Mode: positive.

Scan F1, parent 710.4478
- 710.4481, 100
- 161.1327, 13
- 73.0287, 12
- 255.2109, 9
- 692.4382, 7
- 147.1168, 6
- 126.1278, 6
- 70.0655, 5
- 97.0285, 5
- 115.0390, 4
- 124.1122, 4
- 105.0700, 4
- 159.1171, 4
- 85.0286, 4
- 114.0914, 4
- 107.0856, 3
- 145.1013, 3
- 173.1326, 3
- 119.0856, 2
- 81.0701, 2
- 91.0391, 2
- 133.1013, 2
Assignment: Tentatively CC1CCC2(NC1)OC1CC3C4CCC5CC(OC6OC(CO)C(OC7OCC(O)C(O)C7O)C(O)C6O)CCC5(C)C4CCC3(C)C1C2C or a related isomer (C38H63NO11, [M+H]+). Class: Steroids and steroid derivatives. Elutes at 8.6 min.
Peak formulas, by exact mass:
710.4481 = C38H64NO11+ precursor
692.4382 = C38H62NO10+ loss of H2O
255.2109 = C19H27+
173.1326 = C13H17+
161.1327 = C12H17+
159.1171 = C12H15+
147.1168 = C11H15+
145.1013 = C11H13+
133.1013 = C10H13+
126.1278 = C8H16N+
124.1122 = C8H14N+
119.0856 = C9H11+
115.0390 = C5H7O3+
114.0914 = C6H12NO+
107.0856 = C8H11+
105.0700 = C8H9+
97.0285 = C5H5O2+
91.0391 = C3H7O3+
85.0286 = C4H5O2+
81.0701 = C6H9+
73.0287 = C3H5O2+
70.0655 = C4H8N+
Structure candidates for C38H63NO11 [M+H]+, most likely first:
0.33 CC1CCC2(NC1)OC1CC3C4CCC5CC(OC6OC(CO)C(OC7OCC(O)C(O)C7O)C(O)C6O)CCC5(C)C4CCC3(C)C1C2C
0.04 CC1CCC2(NC1)OC1CC3C4CCC5CC(OC6OC(CO)C(O)C(OC7OCC(O)C(O)C7O)C6O)CCC5(C)C4CCC3(C)C1C2C
0.03 CC1CCC2(NC1)OC1CC3C4CCC5CC(OC6OC(COC7OCC(O)C(O)C7O)C(O)C(O)C6O)CCC5(C)C4CCC3(C)C1C2C
0.60 none of these

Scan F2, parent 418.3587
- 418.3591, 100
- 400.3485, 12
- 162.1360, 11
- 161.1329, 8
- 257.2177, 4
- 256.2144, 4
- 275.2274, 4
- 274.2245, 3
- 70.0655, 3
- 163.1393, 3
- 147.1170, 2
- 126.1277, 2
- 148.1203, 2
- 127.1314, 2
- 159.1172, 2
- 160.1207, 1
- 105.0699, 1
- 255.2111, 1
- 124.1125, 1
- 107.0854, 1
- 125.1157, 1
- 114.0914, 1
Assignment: Losses from the precursor: H2O to 400.3485. Small ions: 161.1329 C12H17+, 159.1172 C12H15+, 147.1170 C11H15+, 126.1277 C8H16N+, 124.1125 C8H14N+, 114.0914 C6H12NO+, 107.0854 C8H11+, 105.0699 C8H9+, 70.0655 C4H8N+. Elutes at 8.6 min.

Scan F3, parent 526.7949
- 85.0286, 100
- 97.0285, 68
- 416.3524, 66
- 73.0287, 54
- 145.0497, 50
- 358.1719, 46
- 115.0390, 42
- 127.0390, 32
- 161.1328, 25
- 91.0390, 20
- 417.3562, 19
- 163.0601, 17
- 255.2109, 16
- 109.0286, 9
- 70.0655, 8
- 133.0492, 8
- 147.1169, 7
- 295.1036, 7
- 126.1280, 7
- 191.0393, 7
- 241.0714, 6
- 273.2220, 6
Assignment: Small ions: 161.1328 C12H17+, 147.1169 C11H15+, 145.0497 C6H9O4+, 127.0390 C6H7O3+, 126.1280 C8H16N+, 115.0390 C5H7O3+, 109.0286 C6H5O2+, 97.0285 C5H5O2+, 91.0390 C3H7O3+, 85.0286 C4H5O2+, 73.0287 C3H5O2+, 70.0655 C4H8N+. Elutes at 8.6 min.

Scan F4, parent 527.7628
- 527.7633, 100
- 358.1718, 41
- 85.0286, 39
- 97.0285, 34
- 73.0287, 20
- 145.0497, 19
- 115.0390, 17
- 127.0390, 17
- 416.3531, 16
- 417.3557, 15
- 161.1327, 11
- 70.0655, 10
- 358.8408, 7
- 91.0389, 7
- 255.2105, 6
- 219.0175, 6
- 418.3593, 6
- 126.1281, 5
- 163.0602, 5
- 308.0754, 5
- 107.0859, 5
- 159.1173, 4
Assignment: Small ions: 163.0602 C6H11O5+, 161.1327 C12H17+, 159.1173 C12H15+, 145.0497 C6H9O4+, 127.0390 C6H7O3+, 126.1281 C8H16N+, 115.0390 C5H7O3+, 107.0859 C8H11+, 97.0285 C5H5O2+, 91.0389 C3H7O3+, 85.0286 C4H5O2+, 73.0287 C3H5O2+, 70.0655 C4H8N+. Elutes at 8.6 min.

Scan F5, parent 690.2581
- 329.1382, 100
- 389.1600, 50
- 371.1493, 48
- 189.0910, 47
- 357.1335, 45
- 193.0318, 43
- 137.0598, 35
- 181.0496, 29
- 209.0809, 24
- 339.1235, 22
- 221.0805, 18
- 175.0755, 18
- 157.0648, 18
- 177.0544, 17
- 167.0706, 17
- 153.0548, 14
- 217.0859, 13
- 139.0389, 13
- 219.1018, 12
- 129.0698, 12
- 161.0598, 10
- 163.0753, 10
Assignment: Formula candidates: C34H44NO12S+ (score 0.51, explains 100%); C30H44NO17+ (score 0.24, explains 94%). Assuming C34H44NO12S+: fragment formulas: 389.1600 C21H25O7+, 371.1493 C21H23O6+, 357.1335 C20H21O6+, 339.1235 C20H19O5+, 329.1382 C19H21O5+, 221.0805 C12H13O4+, 219.1018 C13H15O3+, 217.0859 C13H13O3+, 209.0809 C11H13O4+, 193.0318 C10H9O2S+, 189.0910 C12H13O2+, 181.0496 C9H9O4+, 177.0544 C10H9O3+, 175.0755 C11H11O2+, 167.0706 C9H11O3+, 163.0753 C10H11O2+, 161.0598 C10H9O2+, 157.0648 C11H9O+, 153.0548 C8H9O3+, 139.0389 C7H7O3+, 137.0598 C8H9O2+, 129.0698 C10H9+. Elutes at 8.7 min.

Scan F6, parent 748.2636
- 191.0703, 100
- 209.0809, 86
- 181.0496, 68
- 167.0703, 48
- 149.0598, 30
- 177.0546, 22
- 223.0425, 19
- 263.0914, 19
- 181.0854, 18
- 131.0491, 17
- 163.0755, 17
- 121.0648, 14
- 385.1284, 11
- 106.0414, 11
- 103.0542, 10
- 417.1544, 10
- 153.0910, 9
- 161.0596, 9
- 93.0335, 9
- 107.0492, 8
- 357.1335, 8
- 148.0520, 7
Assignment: Small ions: 121.0648 C8H9O+, 107.0492 C7H7O+, 103.0542 C8H7+, 93.0335 C6H5O+. Formula candidates: C32H46NO19+ (score 0.39, explains 100%). Elutes at 8.8 min.

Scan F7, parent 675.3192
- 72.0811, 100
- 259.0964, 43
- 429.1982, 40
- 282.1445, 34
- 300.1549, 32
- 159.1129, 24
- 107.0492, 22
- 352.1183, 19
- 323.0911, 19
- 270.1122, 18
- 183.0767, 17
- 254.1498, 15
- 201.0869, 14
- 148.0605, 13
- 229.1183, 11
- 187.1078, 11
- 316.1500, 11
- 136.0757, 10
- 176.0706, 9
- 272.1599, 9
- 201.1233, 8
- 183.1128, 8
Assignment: Ion C28H47N6O13+, likely [M+H]+ of C28H46N6O13; structure open. This scan alone may not settle the call. Elutes at 8.8 min.
Peak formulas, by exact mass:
323.0911 = C19H15O5+
316.1500 = C13H22N3O6+
300.1549 = C13H22N3O5+
282.1445 = C13H20N3O4+
272.1599 = C12H22N3O4+
270.1122 = C16H16NO3+
259.0964 = C15H15O4+
254.1498 = C12H20N3O3+
229.1183 = C10H17N2O4+
201.1233 = C9H17N2O3+
201.0869 = C8H13N2O4+
187.1078 = C8H15N2O3+
183.1128 = C9H15N2O2+
183.0767 = C8H11N2O3+
176.0706 = C10H10NO2+
159.1129 = C7H15N2O2+
148.0605 = C5H10NO4+
136.0757 = C8H10NO+
107.0492 = C7H7O+
72.0811 = C4H10N+
Structure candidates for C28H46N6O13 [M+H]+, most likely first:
0.12 CC(=O)NC(C)C(=O)NC(CO)C(=O)NC(C(=O)NC(CCC(=O)O)C(=O)NC(C(=O)NC(CCC(=O)O)C(=O)O)C(C)C)C(C)C (in silico)
0.88 none of these

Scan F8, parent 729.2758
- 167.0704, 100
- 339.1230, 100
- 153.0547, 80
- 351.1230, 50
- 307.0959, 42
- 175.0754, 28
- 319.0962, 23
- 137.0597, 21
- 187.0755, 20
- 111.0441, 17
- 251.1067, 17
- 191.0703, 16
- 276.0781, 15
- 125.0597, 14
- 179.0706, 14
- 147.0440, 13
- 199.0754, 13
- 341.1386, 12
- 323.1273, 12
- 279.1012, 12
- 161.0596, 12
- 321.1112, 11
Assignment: Ion C37H45O15+, likely [M+H]+ of C37H44O15; structure open. Elutes at 8.8 min.
Peak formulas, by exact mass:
351.1230 = C21H19O5+
341.1386 = C20H21O5+
339.1230 = C20H19O5+
323.1273 = C20H19O4+
321.1112 = C20H17O4+
319.0962 = C20H15O4+
307.0959 = C19H15O4+
279.1012 = C18H15O3+
276.0781 = C18H12O3+•
251.1067 = C17H15O2+
199.0754 = C13H11O2+
191.0703 = C11H11O3+
187.0755 = C12H11O2+
179.0706 = C10H11O3+
175.0754 = C11H11O2+
167.0704 = C9H11O3+
161.0596 = C10H9O2+
153.0547 = C8H9O3+
147.0440 = C9H7O2+
137.0597 = C8H9O2+
125.0597 = C7H9O2+
111.0441 = C6H7O2+

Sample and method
Sample origin: Solanum lycopersicum
Instrument: Q Exactive
Material: Stem
Method: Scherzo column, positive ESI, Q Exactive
Extract: methanol-water (1:1)
Project: Tomato Endophyte Positive Mode
Tags: Tomato, Endophyte
Repository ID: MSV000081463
